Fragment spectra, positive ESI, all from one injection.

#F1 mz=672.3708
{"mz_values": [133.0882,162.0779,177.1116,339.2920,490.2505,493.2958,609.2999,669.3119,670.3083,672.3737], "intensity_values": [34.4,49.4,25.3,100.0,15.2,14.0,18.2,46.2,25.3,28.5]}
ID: Formula: undetermined. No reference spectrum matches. It comes off at 341 s.

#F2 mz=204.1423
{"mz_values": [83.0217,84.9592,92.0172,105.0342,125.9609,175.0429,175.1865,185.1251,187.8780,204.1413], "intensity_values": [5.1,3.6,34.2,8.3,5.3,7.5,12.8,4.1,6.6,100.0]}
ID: Tentative composition C10H22NOS+. It comes off at 265 s.

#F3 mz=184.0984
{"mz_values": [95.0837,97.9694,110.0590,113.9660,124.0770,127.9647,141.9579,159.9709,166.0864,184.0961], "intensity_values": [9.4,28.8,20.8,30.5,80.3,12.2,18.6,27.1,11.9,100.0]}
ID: Neutral losses: H2O to 166.0864, C2H4O2 to 124.0770. Formula: undetermined. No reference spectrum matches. It comes off at 148 s.

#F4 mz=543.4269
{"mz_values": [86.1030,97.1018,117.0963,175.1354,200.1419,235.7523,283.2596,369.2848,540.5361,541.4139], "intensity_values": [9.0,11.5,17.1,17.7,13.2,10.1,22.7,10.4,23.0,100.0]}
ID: Fragments with one fitting formula: 97.1018 C7H13+. Formula: undetermined. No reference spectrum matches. It comes off at 514 s.

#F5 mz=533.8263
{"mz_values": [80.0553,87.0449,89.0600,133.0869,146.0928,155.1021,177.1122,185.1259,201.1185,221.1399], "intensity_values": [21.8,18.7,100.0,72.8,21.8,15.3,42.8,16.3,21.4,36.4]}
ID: Fragments with one fitting formula: 89.0600 C4H9O2+, 87.0449 C4H7O2+. Often a marker: 89.0600 (polyethylene glycol unit); isomers are possible. Formula: undetermined. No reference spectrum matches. It comes off at 244 s.

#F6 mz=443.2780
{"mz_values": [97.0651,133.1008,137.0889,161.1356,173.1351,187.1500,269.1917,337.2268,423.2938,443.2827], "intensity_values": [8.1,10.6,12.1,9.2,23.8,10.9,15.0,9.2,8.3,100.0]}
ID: Fragments with one fitting formula: 97.0651 C6H9O+. Formula: undetermined. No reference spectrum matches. It comes off at 345 s.

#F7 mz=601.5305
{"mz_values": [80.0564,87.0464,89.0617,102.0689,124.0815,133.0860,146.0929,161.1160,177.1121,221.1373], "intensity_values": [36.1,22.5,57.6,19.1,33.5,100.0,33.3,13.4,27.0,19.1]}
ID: Formula: undetermined. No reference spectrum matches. It comes off at 263 s.

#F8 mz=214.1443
{"mz_values": [81.0328,83.0880,126.0160,126.0590,126.0914,131.9309,155.1063,178.1240,196.1285,214.1433], "intensity_values": [6.6,17.1,6.1,5.9,89.2,7.2,7.4,5.9,7.6,100.0], "annotation": ["C5H5O+","","","","C7H12NO+ (loss of C4H8O2)","","C9H15O2+ (loss of C2H5NO)","","","C11H20NO3+ (precursor)"]}
ID: The ion is C11H20NO3+. A better scan would help confirm this. Estimated probability 0.98. It comes off at 164 s.

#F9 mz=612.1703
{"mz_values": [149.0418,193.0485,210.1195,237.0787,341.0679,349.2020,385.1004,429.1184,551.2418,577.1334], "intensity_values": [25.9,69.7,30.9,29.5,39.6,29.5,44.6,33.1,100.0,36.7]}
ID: Tentative composition C30H30NO13+. It comes off at 302 s.

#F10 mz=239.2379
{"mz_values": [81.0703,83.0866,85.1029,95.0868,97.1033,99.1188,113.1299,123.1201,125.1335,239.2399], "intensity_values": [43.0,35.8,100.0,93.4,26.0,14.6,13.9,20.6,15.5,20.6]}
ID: Tentative composition C16H31O+. It comes off at 456 s.

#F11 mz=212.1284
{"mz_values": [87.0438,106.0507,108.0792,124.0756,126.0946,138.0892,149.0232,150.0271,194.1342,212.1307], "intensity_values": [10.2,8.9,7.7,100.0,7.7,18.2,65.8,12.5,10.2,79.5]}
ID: Fragments with one fitting formula: 106.0507 C3H8NO3+, 87.0438 C4H7O2+. Formula: undetermined. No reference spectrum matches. It comes off at 157 s.

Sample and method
Organism: Homo sapiens
Instrument: maXis
Preparation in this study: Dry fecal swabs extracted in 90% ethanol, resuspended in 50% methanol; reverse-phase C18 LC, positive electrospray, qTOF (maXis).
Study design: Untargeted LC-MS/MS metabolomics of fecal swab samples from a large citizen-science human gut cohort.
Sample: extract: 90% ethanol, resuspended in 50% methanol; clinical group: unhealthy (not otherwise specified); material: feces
Dataset: AmericanGut3K dataset
Accession: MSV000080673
